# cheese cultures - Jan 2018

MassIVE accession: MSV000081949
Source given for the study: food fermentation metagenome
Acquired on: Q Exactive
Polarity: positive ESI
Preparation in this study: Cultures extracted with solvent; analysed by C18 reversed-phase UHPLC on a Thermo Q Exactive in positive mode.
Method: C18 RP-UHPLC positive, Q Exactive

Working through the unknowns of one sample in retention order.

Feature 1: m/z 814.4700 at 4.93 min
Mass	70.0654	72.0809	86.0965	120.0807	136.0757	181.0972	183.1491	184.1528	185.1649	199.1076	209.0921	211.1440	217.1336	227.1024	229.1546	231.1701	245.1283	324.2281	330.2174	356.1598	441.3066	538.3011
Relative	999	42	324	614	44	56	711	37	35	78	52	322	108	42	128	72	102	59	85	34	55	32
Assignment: By mass alone: 120.0807 C8H10N+, 86.0965 C5H12N+, 70.0654 C4H8N+.

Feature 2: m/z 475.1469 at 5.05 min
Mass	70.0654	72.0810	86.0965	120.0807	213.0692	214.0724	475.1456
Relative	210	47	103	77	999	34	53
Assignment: By mass alone: 120.0807 C8H10N+, 86.0965 C5H12N+, 70.0654 C4H8N+. Ranked ion formulas (unconfirmed): C22H27N4O4S2+ 0.28.

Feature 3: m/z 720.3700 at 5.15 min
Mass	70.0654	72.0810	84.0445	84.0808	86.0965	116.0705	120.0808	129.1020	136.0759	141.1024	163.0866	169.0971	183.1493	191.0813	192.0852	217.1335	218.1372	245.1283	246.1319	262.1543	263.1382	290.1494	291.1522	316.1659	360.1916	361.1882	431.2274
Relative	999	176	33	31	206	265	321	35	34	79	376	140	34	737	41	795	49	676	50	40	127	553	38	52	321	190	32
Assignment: By mass alone: 169.0971 C8H13N2O2+, 141.1024 C7H13N2O+, 120.0808 C8H10N+, 116.0705 C5H10NO2+, 86.0965 C5H12N+, 72.0810 C4H10N+, 70.0654 C4H8N+. Ranked ion formulas (unconfirmed): C36H54N3O12+ 0.10.

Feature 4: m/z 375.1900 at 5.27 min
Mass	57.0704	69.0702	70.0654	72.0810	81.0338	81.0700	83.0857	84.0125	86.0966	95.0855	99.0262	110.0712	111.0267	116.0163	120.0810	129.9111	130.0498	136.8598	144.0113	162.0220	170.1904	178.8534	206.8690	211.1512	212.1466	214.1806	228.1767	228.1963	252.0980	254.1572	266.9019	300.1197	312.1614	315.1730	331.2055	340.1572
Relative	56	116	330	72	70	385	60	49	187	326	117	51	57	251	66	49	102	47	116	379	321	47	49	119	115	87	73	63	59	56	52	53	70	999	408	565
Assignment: By mass alone: 170.1904 C11H24N+, 130.0498 C5H8NO3+, 120.0810 C8H10N+, 110.0712 C5H8N3+, 95.0855 C7H11+, 86.0966 C5H12N+, 83.0857 C6H11+, 81.0700 C6H9+, 81.0338 C5H5O+, 72.0810 C4H10N+, 70.0654 C4H8N+, 69.0702 C5H9+, 57.0704 C4H9+.

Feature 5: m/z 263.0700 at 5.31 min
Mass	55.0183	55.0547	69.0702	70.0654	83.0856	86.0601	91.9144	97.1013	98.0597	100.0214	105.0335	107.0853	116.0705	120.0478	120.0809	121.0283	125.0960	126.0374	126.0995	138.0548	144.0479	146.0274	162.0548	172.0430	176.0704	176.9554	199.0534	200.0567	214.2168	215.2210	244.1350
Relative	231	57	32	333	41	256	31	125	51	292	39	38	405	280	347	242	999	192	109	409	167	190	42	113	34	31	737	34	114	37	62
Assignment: Precursor loses CH2O2 + H2O to 199.0534. By mass alone: 138.0548 C7H8NO2+, 125.0960 C8H13O+, 120.0809 C8H10N+, 116.0705 C5H10NO2+, 97.1013 C7H13+, 86.0601 C4H8NO+, 70.0654 C4H8N+, 55.0547 C4H7+, 55.0183 C3H3O+. Ranked ion formulas (unconfirmed): C9H15N2O5S+ 0.47.

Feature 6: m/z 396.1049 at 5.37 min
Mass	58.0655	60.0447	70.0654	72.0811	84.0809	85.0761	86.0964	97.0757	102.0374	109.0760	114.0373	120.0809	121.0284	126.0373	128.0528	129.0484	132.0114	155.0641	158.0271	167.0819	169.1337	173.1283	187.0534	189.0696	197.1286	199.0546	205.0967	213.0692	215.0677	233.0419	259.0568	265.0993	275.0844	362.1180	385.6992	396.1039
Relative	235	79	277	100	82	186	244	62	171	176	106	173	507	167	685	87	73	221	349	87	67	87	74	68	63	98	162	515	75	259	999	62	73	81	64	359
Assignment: Likely formula C17H21N3O4S2 ([M+H]+, ion C17H22N3O4S2+).
Peak formulas, by exact mass: m/z 58.0655 C3H8N+ | m/z 60.0447 C2H6NO+ | m/z 70.0654 C4H8N+ | m/z 72.0811 C4H10N+ | m/z 84.0809 C5H10N+ | m/z 85.0761 C4H9N2+ | m/z 86.0964 C5H12N+ | m/z 97.0757 C5H9N2+ | m/z 102.0374 C4H8NS+ | m/z 109.0760 C6H9N2+ | m/z 114.0373 C5H8NS+ | m/z 120.0809 C8H10N+ | m/z 121.0284 C7H5O2+ | m/z 126.0373 C6H8NS+ | m/z 128.0528 C6H10NS+ | m/z 129.0484 C5H9N2S+ | m/z 132.0114 C4H6NO2S+ | m/z 155.0641 C7H11N2S+ | m/z 158.0271 C6H8NO2S+ | m/z 167.0819 C8H11N2O2+ | m/z 169.1337 C9H17N2O+ | m/z 173.1283 C8H17N2O2+ | m/z 197.1286 C10H17N2O2+ | m/z 205.0967 C11H13N2O2+ | m/z 215.0677 C9H15N2S2+ | m/z 259.0568 C10H15N2O2S2+ | m/z 275.0844 C14H15N2O2S+ | m/z 362.1180 C17H20N3O4S+ (loss of H2S) | m/z 396.1039 C17H22N3O4S2+ (precursor)

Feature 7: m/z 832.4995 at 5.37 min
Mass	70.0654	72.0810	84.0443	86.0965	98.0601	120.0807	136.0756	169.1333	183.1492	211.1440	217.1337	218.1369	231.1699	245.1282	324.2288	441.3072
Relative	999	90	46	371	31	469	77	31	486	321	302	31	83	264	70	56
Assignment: By mass alone: 136.0756 C8H10NO+, 120.0807 C8H10N+, 86.0965 C5H12N+, 72.0810 C4H10N+, 70.0654 C4H8N+.

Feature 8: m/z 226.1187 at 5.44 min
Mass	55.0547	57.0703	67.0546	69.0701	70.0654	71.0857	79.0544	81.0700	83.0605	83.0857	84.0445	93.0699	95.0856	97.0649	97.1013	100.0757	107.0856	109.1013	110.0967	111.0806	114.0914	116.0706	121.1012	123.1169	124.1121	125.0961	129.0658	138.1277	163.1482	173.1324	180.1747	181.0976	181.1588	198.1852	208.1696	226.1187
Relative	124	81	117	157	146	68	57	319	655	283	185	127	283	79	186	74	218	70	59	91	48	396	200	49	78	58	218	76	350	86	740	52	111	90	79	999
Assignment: Likely formula C10H15N3O3 ([M+H]+, ion C10H16N3O3+). A better scan would help confirm this.
Peak formulas, by exact mass: m/z 55.0547 C4H7+ | m/z 57.0703 C4H9+ | m/z 67.0546 C5H7+ | m/z 69.0701 C5H9+ | m/z 70.0654 C4H8N+ | m/z 71.0857 C5H11+ | m/z 79.0544 C6H7+ | m/z 81.0700 C6H9+ | m/z 83.0605 C4H7N2+ | m/z 83.0857 C6H11+ | m/z 84.0445 C4H6NO+ | m/z 93.0699 C7H9+ | m/z 95.0856 C7H11+ | m/z 97.0649 C6H9O+ | m/z 97.1013 C7H13+ | m/z 100.0757 C5H10NO+ | m/z 107.0856 C8H11+ | m/z 109.1013 C8H13+ | m/z 110.0967 C7H12N+ | m/z 111.0806 C7H11O+ | m/z 114.0914 C6H12NO+ | m/z 116.0706 C5H10NO2+ | m/z 121.1012 C9H13+ | m/z 123.1169 C9H15+ | m/z 124.1121 C8H14N+ | m/z 125.0961 C8H13O+ | m/z 129.0658 C5H9N2O2+ (loss of C5H7NO) | m/z 138.1277 C9H16N+ (loss of CN2O3) | m/z 181.0976 C9H13N2O2+ (loss of CH3NO) | m/z 226.1187 C10H16N3O3+ (precursor)
Ranked candidates for C10H15N3O3 [M+H]+: NC1=NC(C(=O)N2CCCC2C(=O)O)CC1 (in silico): 0.15 | something else: 0.85

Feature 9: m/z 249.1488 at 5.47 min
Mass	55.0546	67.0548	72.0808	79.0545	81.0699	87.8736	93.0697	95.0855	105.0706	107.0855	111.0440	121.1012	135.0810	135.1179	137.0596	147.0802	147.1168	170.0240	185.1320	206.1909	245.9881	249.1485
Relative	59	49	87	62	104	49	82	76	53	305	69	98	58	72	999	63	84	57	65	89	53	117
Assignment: Likely formula C15H20O3 ([M+H]+, ion C15H21O3+).
Peak formulas, by exact mass: m/z 55.0546 C4H7+ | m/z 67.0548 C5H7+ | m/z 79.0545 C6H7+ | m/z 81.0699 C6H9+ | m/z 93.0697 C7H9+ | m/z 95.0855 C7H11+ | m/z 105.0706 C8H9+ | m/z 107.0855 C8H11+ | m/z 111.0440 C6H7O2+ | m/z 121.1012 C9H13+ | m/z 135.0810 C9H11O+ | m/z 137.0596 C8H9O2+ | m/z 147.0802 C10H11O+ | m/z 147.1168 C11H15+ | m/z 185.1320 C14H17+ (loss of CH2O2 + H2O) | m/z 249.1485 C15H21O3+ (precursor)

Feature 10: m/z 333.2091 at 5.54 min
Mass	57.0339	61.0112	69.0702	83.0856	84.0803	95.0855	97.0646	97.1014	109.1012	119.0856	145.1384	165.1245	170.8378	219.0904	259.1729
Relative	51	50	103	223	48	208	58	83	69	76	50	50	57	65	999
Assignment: Ranked ion formulas (unconfirmed): C17H33O4S+ 0.81. The first would be C17H32O4S as [M+H]+. If C17H33O4S+: assigned ions: 259.1729 C14H27O2S+, 119.0856 C9H11+, 109.1012 C8H13+, 97.1014 C7H13+, 97.0646 C6H9O+, 95.0855 C7H11+, 83.0856 C6H11+, 69.0702 C5H9+, 61.0112 C2H5S+, 57.0339 C3H5O+.

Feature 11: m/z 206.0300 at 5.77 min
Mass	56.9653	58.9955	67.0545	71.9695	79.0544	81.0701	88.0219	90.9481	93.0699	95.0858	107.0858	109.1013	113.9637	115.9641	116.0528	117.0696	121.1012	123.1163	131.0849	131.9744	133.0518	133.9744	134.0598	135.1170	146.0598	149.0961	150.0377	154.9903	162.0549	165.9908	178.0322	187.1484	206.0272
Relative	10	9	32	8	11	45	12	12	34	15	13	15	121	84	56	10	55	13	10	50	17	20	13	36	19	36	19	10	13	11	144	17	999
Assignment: Unassigned.

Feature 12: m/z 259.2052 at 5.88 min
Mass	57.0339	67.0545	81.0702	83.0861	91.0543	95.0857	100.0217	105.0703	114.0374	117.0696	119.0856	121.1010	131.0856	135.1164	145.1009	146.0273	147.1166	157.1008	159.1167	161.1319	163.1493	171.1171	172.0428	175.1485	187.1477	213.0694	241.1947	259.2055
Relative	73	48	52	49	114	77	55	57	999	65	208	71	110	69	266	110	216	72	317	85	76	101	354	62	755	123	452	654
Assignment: Composition C18H27O+; not identified further.
Peak formulas, by exact mass: m/z 57.0339 C3H5O+ | m/z 67.0545 C5H7+ | m/z 81.0702 C6H9+ | m/z 83.0861 C6H11+ | m/z 91.0543 C7H7+ | m/z 95.0857 C7H11+ | m/z 105.0703 C8H9+ | m/z 117.0696 C9H9+ | m/z 119.0856 C9H11+ | m/z 121.1010 C9H13+ | m/z 131.0856 C10H11+ | m/z 135.1164 C10H15+ | m/z 145.1009 C11H13+ | m/z 147.1166 C11H15+ | m/z 157.1008 C12H13+ | m/z 159.1167 C12H15+ | m/z 161.1319 C12H17+ (loss of C6H10O) | m/z 171.1171 C13H15+ (loss of C5H12O) | m/z 175.1485 C13H19+ (loss of C5H8O) | m/z 187.1477 C14H19+ (loss of C4H8O) | m/z 241.1947 C18H25+ (loss of H2O) | m/z 259.2055 C18H27O+ (precursor)

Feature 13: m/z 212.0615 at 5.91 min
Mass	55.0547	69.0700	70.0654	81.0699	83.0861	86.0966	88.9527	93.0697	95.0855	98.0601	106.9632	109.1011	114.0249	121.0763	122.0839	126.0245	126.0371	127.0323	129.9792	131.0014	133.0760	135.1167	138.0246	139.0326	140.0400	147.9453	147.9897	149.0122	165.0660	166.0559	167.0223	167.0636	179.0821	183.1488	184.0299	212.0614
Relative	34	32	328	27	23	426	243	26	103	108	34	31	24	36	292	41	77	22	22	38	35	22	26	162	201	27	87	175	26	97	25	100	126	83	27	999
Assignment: Precursor loses CH2O2 to 166.0559. By mass alone: 133.0760 C8H9N2+, 121.0763 C7H9N2+.

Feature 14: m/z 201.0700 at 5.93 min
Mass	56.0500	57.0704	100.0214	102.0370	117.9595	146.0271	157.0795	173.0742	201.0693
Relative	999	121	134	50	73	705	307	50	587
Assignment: Precursor loses CO2 to 157.0795. By mass alone: 57.0704 C4H9+, 56.0500 C3H6N+. Ranked ion formulas (unconfirmed): C8H13N2O2S+ 0.47.

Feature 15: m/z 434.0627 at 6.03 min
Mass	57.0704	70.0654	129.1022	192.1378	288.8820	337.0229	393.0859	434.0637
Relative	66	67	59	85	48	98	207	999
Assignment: By mass alone: 129.1022 C6H13N2O+, 70.0654 C4H8N+, 57.0704 C4H9+.

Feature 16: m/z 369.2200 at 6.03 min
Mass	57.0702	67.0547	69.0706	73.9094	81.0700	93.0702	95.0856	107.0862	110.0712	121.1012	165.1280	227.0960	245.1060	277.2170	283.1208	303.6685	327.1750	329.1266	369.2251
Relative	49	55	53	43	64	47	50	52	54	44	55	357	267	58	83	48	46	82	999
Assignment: By mass alone: 165.1280 C11H17O+, 121.1012 C9H13+, 110.0712 C5H8N3+, 107.0862 C8H11+, 95.0856 C7H11+, 93.0702 C7H9+, 81.0700 C6H9+, 67.0547 C5H7+, 57.0702 C4H9+.
